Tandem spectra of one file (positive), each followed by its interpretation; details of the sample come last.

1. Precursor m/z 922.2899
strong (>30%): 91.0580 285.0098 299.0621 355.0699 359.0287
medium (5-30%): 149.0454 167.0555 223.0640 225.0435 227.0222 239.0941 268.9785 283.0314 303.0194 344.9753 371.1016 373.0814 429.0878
Reads as siloxane background ion. Elutes at 690 s.

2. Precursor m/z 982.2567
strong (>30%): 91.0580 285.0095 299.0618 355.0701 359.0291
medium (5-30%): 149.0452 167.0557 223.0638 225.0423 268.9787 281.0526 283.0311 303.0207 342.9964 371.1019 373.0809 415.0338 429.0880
Reads as siloxane background ion. Elutes at 692 s.

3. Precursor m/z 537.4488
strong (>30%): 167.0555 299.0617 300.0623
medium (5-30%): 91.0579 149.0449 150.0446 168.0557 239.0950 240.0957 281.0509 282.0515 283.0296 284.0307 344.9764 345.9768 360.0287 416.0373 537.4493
Low-mass fragments fit 168.0557 C10H6N3+, 149.0449 C5H9O5+. Formula: undetermined. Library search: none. Elutes at 707 s.

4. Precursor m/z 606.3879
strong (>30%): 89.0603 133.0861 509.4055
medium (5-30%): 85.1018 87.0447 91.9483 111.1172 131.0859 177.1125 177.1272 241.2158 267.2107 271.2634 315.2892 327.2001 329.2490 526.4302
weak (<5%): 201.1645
Ion C27H60NO11S+, likely [M+NH4]+ of C27H56O11S; structure open. Elutes at 720 s.
Peak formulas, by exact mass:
m/z 85.1018 C6H13+
m/z 87.0447 C4H7O2+
m/z 89.0603 C4H9O2+
m/z 111.1172 C8H15+
m/z 131.0859 C10H11+
m/z 133.0861 C6H13O3+
m/z 177.1125 C8H17O4+
m/z 177.1272 C12H17O+
m/z 201.1645 C15H21+
m/z 267.2107 C20H27+
m/z 271.2634 C17H35O2+
m/z 327.2001 C18H31O3S+
m/z 329.2490 C22H33O2+
m/z 509.4055 C27H57O8+
Possible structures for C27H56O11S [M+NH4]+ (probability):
CCCCCCCCCCCCCOCCOCCOCCOCCOCCOCCOCCOS(=O)(=O)O 0.47
other 0.53

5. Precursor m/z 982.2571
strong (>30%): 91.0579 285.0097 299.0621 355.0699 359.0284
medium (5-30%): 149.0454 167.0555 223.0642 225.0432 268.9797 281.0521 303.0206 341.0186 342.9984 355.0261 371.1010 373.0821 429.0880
Reads as siloxane background ion. Elutes at 739 s.

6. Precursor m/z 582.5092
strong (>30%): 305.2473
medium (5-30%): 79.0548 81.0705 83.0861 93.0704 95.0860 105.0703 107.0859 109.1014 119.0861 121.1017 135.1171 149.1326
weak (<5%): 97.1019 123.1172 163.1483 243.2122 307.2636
Best ion formula, uncertain: C35H68NO5+. Elutes at 747 s.
Peak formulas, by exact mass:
m/z 79.0548 C6H7+
m/z 81.0705 C6H9+
m/z 83.0861 C6H11+
m/z 93.0704 C7H9+
m/z 95.0860 C7H11+
m/z 97.1019 C7H13+
m/z 105.0703 C8H9+
m/z 107.0859 C8H11+
m/z 109.1014 C8H13+
m/z 119.0861 C9H11+
m/z 121.1017 C9H13+
m/z 123.1172 C9H15+
m/z 135.1171 C10H15+
m/z 149.1326 C11H17+
m/z 163.1483 C12H19+
m/z 243.2122 C18H27+
m/z 307.2636 C20H35O2+

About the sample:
Source given for the study: environmental samples
Mass spectrometer: Q Exactive
Preparation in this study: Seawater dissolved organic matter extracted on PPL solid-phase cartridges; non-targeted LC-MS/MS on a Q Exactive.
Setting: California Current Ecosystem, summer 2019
Extract: PPL solid-phase extraction
Material: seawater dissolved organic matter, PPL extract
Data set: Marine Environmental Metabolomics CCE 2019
